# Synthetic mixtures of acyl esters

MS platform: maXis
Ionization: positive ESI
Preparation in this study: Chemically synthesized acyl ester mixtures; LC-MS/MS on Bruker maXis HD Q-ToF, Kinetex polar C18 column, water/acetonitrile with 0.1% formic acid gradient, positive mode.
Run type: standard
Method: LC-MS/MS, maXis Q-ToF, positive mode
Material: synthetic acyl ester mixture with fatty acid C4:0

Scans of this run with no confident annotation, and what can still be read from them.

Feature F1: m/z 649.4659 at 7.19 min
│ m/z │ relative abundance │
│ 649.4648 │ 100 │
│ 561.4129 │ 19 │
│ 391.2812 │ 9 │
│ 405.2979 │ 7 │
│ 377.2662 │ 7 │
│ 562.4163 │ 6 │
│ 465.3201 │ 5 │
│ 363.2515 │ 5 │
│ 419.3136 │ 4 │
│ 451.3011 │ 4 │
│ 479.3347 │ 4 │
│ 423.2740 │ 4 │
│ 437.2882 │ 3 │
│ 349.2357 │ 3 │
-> Ranked ion formulas (unconfirmed): C36H66NaO8+ (score 0.21, explains 87%).

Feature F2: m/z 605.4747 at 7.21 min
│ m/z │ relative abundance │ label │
│ 605.4755 │ 100 │ precursor │
│ 393.2978 │ 26 │  │
│ 517.4243 │ 20 │  │
│ 603.4960 │ 10 │  │
│ 394.3007 │ 7 │  │
│ 518.4248 │ 6 │  │
│ 407.3140 │ 3 │  │
│ 305.2481 │ 2 │ C20H33O2+ │
│ 381.2599 │ 1 │ C20H38NaO5+ │
│ 519.4291 │ 1 │  │
-> Ion formula probably C35H66NaO6+.

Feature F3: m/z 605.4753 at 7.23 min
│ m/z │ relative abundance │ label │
│ 605.4750 │ 100 │ precursor │
│ 393.2978 │ 42 │  │
│ 517.4225 │ 26 │  │
│ 394.3014 │ 11 │  │
│ 518.4262 │ 9 │  │
│ 603.4948 │ 8 │  │
│ 305.2451 │ 3 │ C18H34NaO2+ │
│ 290.2450 │ 2 │  │
-> Ion formula probably C35H66NaO6+.

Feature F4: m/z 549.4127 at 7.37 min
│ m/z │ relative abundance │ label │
│ 549.4134 │ 100 │ precursor │
│ 337.2363 │ 9 │ C20H33O4+ │
│ 338.2364 │ 2 │  │
│ 546.4051 │ 2 │  │
│ 298.3473 │ 1 │  │
│ 235.1662 │ 1 │ C13H24NaO2+ │
│ 547.4012 │ 1 │  │
│ 547.4591 │ 1 │  │
│ 281.1743 │ 1 │ C16H25O4+ │
│ 459.4081 │ 1 │  │
│ 436.4519 │ 1 │  │
│ 267.1953 │ 1 │ C16H27O3+ │
-> Ion formula probably C31H58NaO6+. Estimated probability 0.68.

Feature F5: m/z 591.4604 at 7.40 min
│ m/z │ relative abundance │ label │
│ 591.4600 │ 100 │ precursor │
│ 503.4066 │ 12 │  │
│ 589.4282 │ 10 │  │
│ 295.1894 │ 9 │ C17H27O4+ │
│ 267.1569 │ 7 │ C13H24NaO4+ │
│ 504.4105 │ 4 │  │
│ 489.3956 │ 3 │  │
│ 379.2818 │ 2 │  │
│ 268.1571 │ 2 │  │
│ 253.1416 │ 2 │ C12H22NaO4+ │
│ 263.2376 │ 2 │ C18H31O+ │
│ 365.2675 │ 2 │ C22H37O4+ │
│ 351.2502 │ 1 │ C19H36NaO4+ │
│ 296.1884 │ 1 │  │
-> Ion formula probably C34H64NaO6+. Estimated probability 0.59.

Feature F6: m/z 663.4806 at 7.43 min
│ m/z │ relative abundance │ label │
│ 663.4802 │ 100 │ precursor │
│ 575.4272 │ 13 │  │
│ 363.2504 │ 8 │ C20H36NaO4+ │
│ 433.3295 │ 6 │  │
│ 391.2850 │ 6 │ C24H39O4+ │
│ 377.2674 │ 5 │ C23H37O4+ │
│ 576.4351 │ 4 │  │
│ 661.5051 │ 3 │  │
│ 323.2195 │ 3 │  │
│ 395.2440 │ 2 │  │
│ 437.2910 │ 2 │ C25H41O6+ │
│ 507.3560 │ 2 │  │
│ 253.1429 │ 2 │ C14H21O4+ │
│ 419.3173 │ 2 │  │
-> Ion formula probably C37H68NaO8+. Estimated probability 0.60.

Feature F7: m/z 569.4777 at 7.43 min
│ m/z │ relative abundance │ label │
│ 149.1326 │ 100 │ C11H17+ │
│ 167.1434 │ 81 │ C11H19O+ │
│ 199.1700 │ 42 │  │
│ 150.1359 │ 11 │  │
│ 168.1467 │ 10 │  │
│ 185.1520 │ 9 │  │
│ 153.1269 │ 8 │ C10H17O+ │
│ 195.1755 │ 5 │  │
│ 237.2225 │ 5 │  │
│ 200.1734 │ 5 │  │
│ 163.1482 │ 5 │ C12H19+ │
│ 219.2113 │ 4 │ C16H27+ │
│ 265.2560 │ 4 │  │
-> Ion formula probably C34H65O6+. Estimated probability 0.86.

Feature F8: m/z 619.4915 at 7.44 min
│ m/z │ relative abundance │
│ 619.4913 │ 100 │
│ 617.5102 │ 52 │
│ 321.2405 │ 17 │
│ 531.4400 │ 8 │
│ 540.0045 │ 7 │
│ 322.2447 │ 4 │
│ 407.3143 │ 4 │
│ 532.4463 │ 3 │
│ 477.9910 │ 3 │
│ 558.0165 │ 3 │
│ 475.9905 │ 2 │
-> Ion formula probably C36H68NaO6+. Another ion of the same compound would help confirm this.

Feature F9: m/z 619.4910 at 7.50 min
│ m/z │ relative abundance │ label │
│ 619.4899 │ 100 │ precursor │
│ 365.2666 │ 37 │  │
│ 617.4744 │ 20 │  │
│ 351.2500 │ 14 │ C19H36NaO4+ │
│ 366.2702 │ 7 │  │
│ 295.1887 │ 5 │  │
│ 529.4225 │ 4 │  │
│ 540.0060 │ 3 │  │
│ 352.2555 │ 3 │  │
│ 281.1718 │ 2 │ C14H26NaO4+ │
│ 530.4280 │ 2 │  │
-> Likely formula C36H68O6 ([M+Na]+, ion C36H68NaO6+). Another ion of the same compound would help confirm this. Estimated probability 0.89.

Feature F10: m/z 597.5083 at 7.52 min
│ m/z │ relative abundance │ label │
│ 241.2171 │ 100 │  │
│ 255.2316 │ 71 │ C16H31O2+ │
│ 223.2060 │ 66 │ C15H27O+ │
│ 237.2210 │ 47 │ C16H29O+ │
│ 205.1957 │ 41 │ C15H25+ │
│ 153.1276 │ 35 │ C10H17O+ │
│ 219.2112 │ 32 │ C16H27+ │
│ 149.1336 │ 26 │  │
│ 167.1442 │ 26 │  │
│ 157.1222 │ 16 │ C9H17O2+ │
│ 163.1481 │ 15 │ C12H19+ │
│ 171.1379 │ 14 │ C10H19O2+ │
│ 220.2161 │ 14 │  │
│ 185.1550 │ 14 │  │
-> Likely formula C36H68O6 ([M+H]+, ion C36H69O6+). Likely class: Fatty Acyls. Estimated probability 0.95.

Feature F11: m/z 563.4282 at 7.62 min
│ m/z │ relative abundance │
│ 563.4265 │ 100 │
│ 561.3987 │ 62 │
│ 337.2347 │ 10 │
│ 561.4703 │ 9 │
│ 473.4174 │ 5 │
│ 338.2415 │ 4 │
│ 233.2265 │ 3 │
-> Ion formula probably C32H60NaO6+. A better scan would help confirm this.

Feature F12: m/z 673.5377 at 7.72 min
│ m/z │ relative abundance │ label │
│ 673.5402 │ 100 │ precursor │
│ 585.4841 │ 32 │  │
│ 391.2822 │ 28 │  │
│ 393.3003 │ 26 │ C24H41O4+ │
│ 586.4870 │ 16 │  │
│ 394.3056 │ 11 │  │
│ 671.5570 │ 10 │  │
│ 321.1992 │ 8 │  │
│ 521.3854 │ 7 │  │
│ 251.1274 │ 7 │ C14H19O4+ │
│ 503.3987 │ 7 │  │
│ 351.2185 │ 7 │  │
│ 589.4543 │ 6 │  │
│ 405.3009 │ 6 │ C25H41O4+ │
-> Ion formula probably C40H74NaO6+. A better scan would help confirm this. Estimated probability 0.70.

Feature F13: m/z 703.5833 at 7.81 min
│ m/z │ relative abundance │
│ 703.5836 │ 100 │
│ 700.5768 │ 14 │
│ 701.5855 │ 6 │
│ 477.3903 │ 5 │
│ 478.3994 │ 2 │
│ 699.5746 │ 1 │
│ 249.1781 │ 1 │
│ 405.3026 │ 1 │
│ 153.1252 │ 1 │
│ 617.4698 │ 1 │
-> Ion formula probably C42H80NaO6+. A better scan would help confirm this.

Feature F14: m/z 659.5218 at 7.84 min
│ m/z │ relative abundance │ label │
│ 659.5213 │ 100 │ precursor │
│ 379.2830 │ 59 │  │
│ 395.2780 │ 12 │ C23H39O5+ │
│ 380.2872 │ 10 │  │
│ 495.2600 │ 9 │  │
│ 381.2618 │ 8 │  │
│ 377.2680 │ 8 │ C23H37O4+ │
│ 607.3954 │ 7 │  │
│ 656.5265 │ 7 │  │
│ 181.0822 │ 7 │ C8H14NaO3+ │
│ 391.2751 │ 6 │  │
│ 489.3829 │ 6 │  │
│ 551.3339 │ 6 │  │
│ 591.4619 │ 6 │  │
-> Ion formula probably C39H72NaO6+.

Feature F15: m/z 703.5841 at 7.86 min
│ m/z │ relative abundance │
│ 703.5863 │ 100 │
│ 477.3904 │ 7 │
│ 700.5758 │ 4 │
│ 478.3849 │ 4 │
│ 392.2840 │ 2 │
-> Ion formula probably C42H80NaO6+.

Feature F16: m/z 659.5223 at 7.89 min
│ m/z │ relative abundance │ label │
│ 659.5212 │ 100 │ precursor │
│ 391.2813 │ 33 │ C22H40NaO4+ │
│ 571.4686 │ 15 │  │
│ 392.2862 │ 5 │  │
│ 591.4520 │ 5 │  │
│ 572.4738 │ 5 │  │
│ 495.2642 │ 4 │  │
│ 303.2314 │ 3 │ C20H31O2+ │
│ 592.4633 │ 3 │  │
│ 657.5855 │ 2 │  │
│ 379.2799 │ 2 │ C21H40NaO4+ │
│ 573.4716 │ 2 │  │
│ 607.3903 │ 2 │  │
│ 393.2899 │ 2 │  │
-> Ion formula probably C39H72NaO6+.

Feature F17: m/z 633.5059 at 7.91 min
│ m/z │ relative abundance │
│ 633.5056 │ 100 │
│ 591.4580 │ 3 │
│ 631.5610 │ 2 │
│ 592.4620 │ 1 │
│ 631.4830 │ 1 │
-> Ion formula probably C37H70NaO6+. A better scan would help confirm this.

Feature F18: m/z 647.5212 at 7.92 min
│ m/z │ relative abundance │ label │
│ 647.5214 │ 100 │  │
│ 365.2654 │ 67 │ C20H38NaO4+ │
│ 366.2690 │ 13 │  │
│ 645.5193 │ 10 │  │
│ 563.4692 │ 6 │  │
│ 321.2414 │ 4 │ C20H33O3+ │
│ 559.4796 │ 4 │  │
-> Ion formula probably C38H72NaO6+. A better scan would help confirm this. Estimated probability 0.77.

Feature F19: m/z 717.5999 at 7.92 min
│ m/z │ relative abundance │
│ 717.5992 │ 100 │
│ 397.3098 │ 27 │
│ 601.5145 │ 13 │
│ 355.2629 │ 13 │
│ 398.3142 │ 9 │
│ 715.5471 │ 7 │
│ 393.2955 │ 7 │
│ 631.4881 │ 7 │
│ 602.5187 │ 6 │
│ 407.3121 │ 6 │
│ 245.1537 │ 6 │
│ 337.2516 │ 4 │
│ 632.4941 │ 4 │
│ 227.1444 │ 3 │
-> Ion formula probably C43H82NaO6+. A better scan would help confirm this.

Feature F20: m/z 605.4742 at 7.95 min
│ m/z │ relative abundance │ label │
│ 605.4750 │ 100 │ precursor │
│ 337.2360 │ 12 │ C20H33O4+ │
│ 338.2368 │ 3 │  │
│ 449.3596 │ 2 │  │
│ 603.4091 │ 1 │  │
│ 475.3814 │ 1 │  │
│ 603.4642 │ 1 │  │
│ 247.2403 │ 1 │  │
│ 351.2494 │ 1 │ C19H36NaO4+ │
│ 603.5168 │ 1 │  │
│ 450.3561 │ 1 │  │
-> Ion formula probably C35H66NaO6+. Estimated probability 0.53.

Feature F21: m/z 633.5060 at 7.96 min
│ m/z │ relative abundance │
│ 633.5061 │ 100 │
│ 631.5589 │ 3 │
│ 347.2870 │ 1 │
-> Ion formula probably C37H70NaO6+. A better scan would help confirm this.

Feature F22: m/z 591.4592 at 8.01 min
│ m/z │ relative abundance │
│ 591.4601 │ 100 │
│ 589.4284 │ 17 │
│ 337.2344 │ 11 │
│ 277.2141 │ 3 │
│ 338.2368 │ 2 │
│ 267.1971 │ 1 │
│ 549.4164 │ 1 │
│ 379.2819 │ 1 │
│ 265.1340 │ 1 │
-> Ion formula probably C34H64NaO6+.

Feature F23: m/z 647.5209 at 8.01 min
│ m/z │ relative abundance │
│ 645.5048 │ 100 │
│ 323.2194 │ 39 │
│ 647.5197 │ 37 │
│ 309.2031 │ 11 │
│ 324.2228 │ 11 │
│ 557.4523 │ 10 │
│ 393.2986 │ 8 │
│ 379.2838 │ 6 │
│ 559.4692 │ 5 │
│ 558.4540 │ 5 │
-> Ion formula probably C38H72NaO6+. A better scan would help confirm this.

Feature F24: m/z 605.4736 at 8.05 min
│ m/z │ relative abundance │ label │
│ 605.4738 │ 100 │ precursor │
│ 517.4214 │ 13 │ C31H58NaO4+ │
│ 281.1709 │ 5 │ C14H26NaO4+ │
│ 379.2827 │ 4 │  │
│ 518.4269 │ 4 │  │
│ 295.1877 │ 4 │ C15H28NaO4+ │
│ 309.2032 │ 2 │ C16H30NaO4+ │
│ 365.2691 │ 2 │ C22H37O4+ │
│ 563.4219 │ 2 │  │
│ 489.3892 │ 1 │ C29H54NaO4+ │
│ 603.4059 │ 1 │  │
│ 461.3650 │ 1 │  │
│ 519.4300 │ 1 │  │
│ 475.3713 │ 1 │  │
-> Ion formula probably C35H66NaO6+.

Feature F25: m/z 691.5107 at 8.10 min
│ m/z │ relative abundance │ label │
│ 691.5122 │ 100 │ precursor │
│ 377.2668 │ 35 │  │
│ 507.3657 │ 6 │  │
│ 378.2697 │ 6 │  │
│ 493.3484 │ 5 │ C27H50NaO6+ │
│ 603.4601 │ 5 │  │
│ 521.3796 │ 4 │ C29H54NaO6+ │
│ 479.3343 │ 3 │  │
│ 535.3983 │ 3 │  │
│ 337.2355 │ 3 │  │
│ 522.3832 │ 2 │  │
│ 604.4624 │ 2 │  │
-> Likely formula C39H72O8 ([M+Na]+, ion C39H72NaO8+). Estimated probability 0.76.

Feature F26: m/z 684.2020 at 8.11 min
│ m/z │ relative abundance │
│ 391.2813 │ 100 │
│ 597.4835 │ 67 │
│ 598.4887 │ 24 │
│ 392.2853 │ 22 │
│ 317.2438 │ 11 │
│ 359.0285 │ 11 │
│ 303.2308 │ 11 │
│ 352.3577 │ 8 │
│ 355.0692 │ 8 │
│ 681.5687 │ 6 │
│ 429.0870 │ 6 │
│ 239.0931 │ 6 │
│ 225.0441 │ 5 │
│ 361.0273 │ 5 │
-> Likely siloxane background ion. A better scan would help confirm this. Estimated probability 0.93.

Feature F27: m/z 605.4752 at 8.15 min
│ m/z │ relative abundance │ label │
│ 605.4751 │ 100 │ precursor │
│ 517.4234 │ 14 │  │
│ 323.2192 │ 8 │ C17H32NaO4+ │
│ 379.2826 │ 6 │  │
│ 518.4254 │ 5 │  │
│ 324.2224 │ 1 │  │
│ 380.2869 │ 1 │  │
│ 519.4288 │ 1 │  │
-> Ion formula probably C35H66NaO6+.

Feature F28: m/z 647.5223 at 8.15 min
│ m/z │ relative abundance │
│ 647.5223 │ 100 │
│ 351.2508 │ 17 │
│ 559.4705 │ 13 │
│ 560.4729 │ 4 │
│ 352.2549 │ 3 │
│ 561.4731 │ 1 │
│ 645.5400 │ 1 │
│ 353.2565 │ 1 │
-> Likely formula C38H72O6 ([M+Na]+, ion C38H72NaO6+). Estimated probability 0.70.

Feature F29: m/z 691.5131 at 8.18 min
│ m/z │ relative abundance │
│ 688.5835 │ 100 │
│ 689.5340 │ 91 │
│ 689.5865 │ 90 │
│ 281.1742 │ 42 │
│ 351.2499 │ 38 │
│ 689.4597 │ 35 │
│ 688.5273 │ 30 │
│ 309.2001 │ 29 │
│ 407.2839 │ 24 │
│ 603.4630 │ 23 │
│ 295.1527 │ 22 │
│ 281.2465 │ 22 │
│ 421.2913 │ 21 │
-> Ion formula probably C39H72NaO8+. A better scan would help confirm this.
